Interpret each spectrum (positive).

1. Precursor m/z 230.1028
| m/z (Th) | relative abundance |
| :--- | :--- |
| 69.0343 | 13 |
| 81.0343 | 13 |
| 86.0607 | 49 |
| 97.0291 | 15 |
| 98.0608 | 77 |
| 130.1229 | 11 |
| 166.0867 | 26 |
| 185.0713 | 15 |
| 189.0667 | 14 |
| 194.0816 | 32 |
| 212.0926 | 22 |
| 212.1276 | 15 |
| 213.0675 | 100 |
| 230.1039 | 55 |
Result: Ion formula C10H16NO5+; adduct and structure open. Confidence 0.99. RT = 17.3 min.
Fragment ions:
  69.0343 C4H5O+
  81.0343 C5H5O+
  86.0607 C4H8NO+
  97.0291 C5H5O2+
  98.0608 C5H8NO+
  130.1229 C7H16NO+ (loss of C3O4)
  166.0867 C9H12NO2+ (loss of CH2O2 + H2O)
  194.0816 C10H12NO3+ (loss of 2 H2O)
  212.0926 C10H14NO4+ (loss of H2O)
  230.1039 precursor

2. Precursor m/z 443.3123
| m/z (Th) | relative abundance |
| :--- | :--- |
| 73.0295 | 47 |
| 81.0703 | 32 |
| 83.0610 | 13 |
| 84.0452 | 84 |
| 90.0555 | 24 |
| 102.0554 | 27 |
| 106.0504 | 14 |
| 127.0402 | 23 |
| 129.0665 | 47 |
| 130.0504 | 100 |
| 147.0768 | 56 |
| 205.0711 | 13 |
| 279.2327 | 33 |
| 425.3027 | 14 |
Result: Likely formula C23H42N2O6 ([M+H]+, ion C23H43N2O6+). Confidence 0.89. RT = 17.3 min.
Fragment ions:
  73.0295 C3H5O2+
  81.0703 C6H9+
  83.0610 C4H7N2+
  84.0452 C4H6NO+
  90.0555 C3H8NO2+
  102.0554 C4H8NO2+
  106.0504 C3H8NO3+
  127.0402 C6H7O3+
  129.0665 C5H9N2O2+
  130.0504 C5H8NO3+
  147.0768 C5H11N2O3+
  205.0711 C8H13O6+
  279.2327 C18H31O2+
  425.3027 C23H41N2O5+ (loss of H2O)

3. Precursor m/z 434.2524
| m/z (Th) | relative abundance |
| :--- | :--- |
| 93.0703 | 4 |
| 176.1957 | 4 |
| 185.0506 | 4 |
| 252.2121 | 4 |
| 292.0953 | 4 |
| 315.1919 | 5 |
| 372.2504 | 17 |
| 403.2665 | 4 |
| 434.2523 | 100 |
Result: Ion formula C22H37NNaO6+; adduct and structure open. A better scan would help confirm this. RT = 17.4 min

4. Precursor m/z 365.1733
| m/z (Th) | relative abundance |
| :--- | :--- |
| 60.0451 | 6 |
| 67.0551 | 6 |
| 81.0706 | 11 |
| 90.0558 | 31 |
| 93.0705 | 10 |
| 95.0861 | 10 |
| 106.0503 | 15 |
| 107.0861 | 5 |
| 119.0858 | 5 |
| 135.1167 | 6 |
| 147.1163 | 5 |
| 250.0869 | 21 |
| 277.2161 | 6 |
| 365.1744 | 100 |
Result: Ion formula probably C18H30KO5+. This ion alone may not settle the call. RT = 17.4 min

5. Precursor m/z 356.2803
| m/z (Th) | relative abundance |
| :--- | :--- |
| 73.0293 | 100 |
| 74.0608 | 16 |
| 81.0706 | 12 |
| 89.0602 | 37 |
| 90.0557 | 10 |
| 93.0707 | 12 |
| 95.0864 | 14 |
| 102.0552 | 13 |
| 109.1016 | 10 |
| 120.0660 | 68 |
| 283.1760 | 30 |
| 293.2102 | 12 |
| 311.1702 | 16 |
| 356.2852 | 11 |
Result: Likely the lipid FA 17:1 amide of serine (C20H37NO4, [M+H]+). Confidence 0.72. RT = 17.5 min.
Fragment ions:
  73.0293 C3H5O2+
  74.0608 C3H8NO+
  81.0706 C6H9+
  90.0557 C3H8NO2+
  93.0707 C7H9+
  95.0864 C7H11+
  102.0552 C4H8NO2+
  109.1016 C8H13+
  120.0660 C4H10NO3+
  356.2852 precursor

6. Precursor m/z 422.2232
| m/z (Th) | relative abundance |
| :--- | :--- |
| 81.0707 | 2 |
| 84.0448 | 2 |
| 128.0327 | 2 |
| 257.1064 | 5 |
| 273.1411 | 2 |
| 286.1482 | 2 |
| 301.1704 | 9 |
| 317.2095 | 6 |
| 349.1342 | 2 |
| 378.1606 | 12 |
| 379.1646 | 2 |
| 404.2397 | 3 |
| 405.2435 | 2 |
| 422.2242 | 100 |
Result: Low-mass fragments fit 84.0448 C4H6NO+, 81.0707 C6H9+. Possible markers: 84.0448 (glutamate or glutamine fragment). RT = 17.6 min

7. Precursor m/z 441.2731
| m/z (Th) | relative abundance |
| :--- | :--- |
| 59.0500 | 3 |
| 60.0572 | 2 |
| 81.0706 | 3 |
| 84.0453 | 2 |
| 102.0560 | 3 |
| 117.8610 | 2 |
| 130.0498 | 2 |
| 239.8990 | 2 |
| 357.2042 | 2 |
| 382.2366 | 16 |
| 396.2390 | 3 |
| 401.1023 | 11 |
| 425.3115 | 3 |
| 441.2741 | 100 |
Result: Low-mass fragments fit 102.0560 C4H8NO2+, 84.0453 C4H6NO+, 81.0706 C6H9+. RT = 17.6 min

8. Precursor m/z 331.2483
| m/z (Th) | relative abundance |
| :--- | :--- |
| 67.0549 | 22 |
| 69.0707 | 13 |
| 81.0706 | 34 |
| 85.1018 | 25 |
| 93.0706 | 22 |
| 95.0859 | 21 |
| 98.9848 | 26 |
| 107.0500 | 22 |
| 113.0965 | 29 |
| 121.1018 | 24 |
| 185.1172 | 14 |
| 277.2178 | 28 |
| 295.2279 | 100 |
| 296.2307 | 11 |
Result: Ion formula probably C18H35O5+. Confidence 0.72. RT = 17.9 min.
Fragment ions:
  67.0549 C5H7+
  69.0707 C5H9+
  81.0706 C6H9+
  85.1018 C6H13+
  93.0706 C7H9+
  95.0859 C7H11+
  107.0500 C7H7O+
  113.0965 C7H13O+
  121.1018 C9H13+
  185.1172 C10H17O3+
  277.2178 C18H29O2+ (loss of 3 H2O)
  295.2279 C18H31O3+ (loss of 2 H2O)

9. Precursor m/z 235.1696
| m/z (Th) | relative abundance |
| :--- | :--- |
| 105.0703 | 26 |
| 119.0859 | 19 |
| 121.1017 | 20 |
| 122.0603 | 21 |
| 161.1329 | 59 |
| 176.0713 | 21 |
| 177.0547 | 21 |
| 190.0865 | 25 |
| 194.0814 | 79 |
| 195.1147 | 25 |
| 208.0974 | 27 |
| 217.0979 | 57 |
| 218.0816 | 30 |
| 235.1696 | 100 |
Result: Ion formula C15H23O2+; adduct and structure open. RT = 17.9 min

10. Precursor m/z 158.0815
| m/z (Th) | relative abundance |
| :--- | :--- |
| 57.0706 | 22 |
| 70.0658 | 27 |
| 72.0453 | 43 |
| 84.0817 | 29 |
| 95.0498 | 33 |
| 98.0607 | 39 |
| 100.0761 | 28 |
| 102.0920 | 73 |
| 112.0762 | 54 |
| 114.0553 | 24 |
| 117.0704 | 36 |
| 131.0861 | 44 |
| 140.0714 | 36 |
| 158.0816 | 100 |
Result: Likely formula C7H11NO3 ([M+H]+, ion C7H12NO3+). Confidence 0.73. RT = 17.9 min.
Fragment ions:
  57.0706 C4H9+
  70.0658 C4H8N+ (loss of C3H4O3)
  72.0453 C3H6NO+ (loss of C4H6O2)
  84.0817 C5H10N+ (loss of C2H2O3)
  95.0498 C6H7O+ (loss of CH5NO2)
  98.0607 C5H8NO+ (loss of C2H4O2)
  100.0761 C5H10NO+ (loss of C2H2O2)
  102.0920 C5H12NO+ (loss of C2O2)
  112.0762 C6H10NO+ (loss of CH2O2)
  114.0553 C5H8NO2+ (loss of C2H4O)
  140.0714 C7H10NO2+ (loss of H2O)
  158.0816 precursor

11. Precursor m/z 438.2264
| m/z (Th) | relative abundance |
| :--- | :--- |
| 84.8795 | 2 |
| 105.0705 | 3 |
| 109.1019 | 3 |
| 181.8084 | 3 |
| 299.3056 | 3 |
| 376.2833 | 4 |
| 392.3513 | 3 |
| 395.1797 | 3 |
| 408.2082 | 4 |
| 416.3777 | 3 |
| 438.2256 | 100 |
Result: Ion formula C21H37KNO6+; adduct and structure open. This ion alone may not settle the call. RT = 18.1 min

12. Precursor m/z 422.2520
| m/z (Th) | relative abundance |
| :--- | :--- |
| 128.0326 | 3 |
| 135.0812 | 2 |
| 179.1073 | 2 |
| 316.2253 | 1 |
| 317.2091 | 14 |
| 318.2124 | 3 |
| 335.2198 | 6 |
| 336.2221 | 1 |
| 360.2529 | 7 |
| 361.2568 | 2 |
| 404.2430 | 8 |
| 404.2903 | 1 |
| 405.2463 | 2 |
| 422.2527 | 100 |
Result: Likely formula C21H37NO6 ([M+Na]+, ion C21H37NNaO6+). RT = 18.1 min

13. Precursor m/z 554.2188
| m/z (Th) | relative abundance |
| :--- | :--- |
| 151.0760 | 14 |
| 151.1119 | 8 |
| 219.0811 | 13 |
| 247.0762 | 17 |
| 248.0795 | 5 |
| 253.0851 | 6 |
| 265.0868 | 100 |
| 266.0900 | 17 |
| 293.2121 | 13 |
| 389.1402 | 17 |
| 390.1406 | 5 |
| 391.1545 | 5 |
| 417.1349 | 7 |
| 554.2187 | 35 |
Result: Ion formula probably C33H32NO7+. A better scan would help confirm this. Confidence 0.81. RT = 18.1 min.
Fragment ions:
  151.0760 C9H11O2+
  151.1119 C10H15O+
  219.0811 C16H11O+
  247.0762 C17H11O2+
  265.0868 C17H13O3+
  389.1402 C24H21O5+
  417.1349 C25H21O6+
  554.2187 precursor

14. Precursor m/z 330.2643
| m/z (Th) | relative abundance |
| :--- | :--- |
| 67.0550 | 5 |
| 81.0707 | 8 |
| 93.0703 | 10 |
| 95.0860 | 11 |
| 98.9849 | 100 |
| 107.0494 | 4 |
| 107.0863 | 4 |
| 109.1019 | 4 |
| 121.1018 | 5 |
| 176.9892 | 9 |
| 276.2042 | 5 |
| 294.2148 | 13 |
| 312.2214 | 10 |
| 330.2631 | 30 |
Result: Likely formula C18H32O4 ([M+NH4]+, ion C18H36NO4+). Much of the strong signal is not assigned to this ion. RT = 18.2 min

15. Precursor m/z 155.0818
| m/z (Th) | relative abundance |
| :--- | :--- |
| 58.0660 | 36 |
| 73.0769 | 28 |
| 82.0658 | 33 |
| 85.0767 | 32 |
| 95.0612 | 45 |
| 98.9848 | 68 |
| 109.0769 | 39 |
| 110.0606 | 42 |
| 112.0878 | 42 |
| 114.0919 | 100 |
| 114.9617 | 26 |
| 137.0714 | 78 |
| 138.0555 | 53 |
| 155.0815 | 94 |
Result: Ion formula C7H11N2O2+; adduct and structure open. Confidence 0.99. RT = 18.5 min.
Fragment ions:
  58.0660 C3H8N+ (loss of C4H3NO2)
  73.0769 C3H9N2+ (loss of C4H2O2)
  82.0658 C5H8N+ (loss of C2H3NO2)
  85.0767 C4H9N2+ (loss of C3H2O2)
  95.0612 C5H7N2+ (loss of C2H4O2)
  109.0769 C6H9N2+ (loss of CH2O2)
  110.0606 C6H8NO+ (loss of CH3NO)
  137.0714 C7H9N2O+ (loss of H2O)
  138.0555 C7H8NO2+ (loss of NH3)
  155.0815 precursor

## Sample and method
Sample origin: Cyrtopodium glutiniferum
MS platform: Q Exactive Plus
Preparation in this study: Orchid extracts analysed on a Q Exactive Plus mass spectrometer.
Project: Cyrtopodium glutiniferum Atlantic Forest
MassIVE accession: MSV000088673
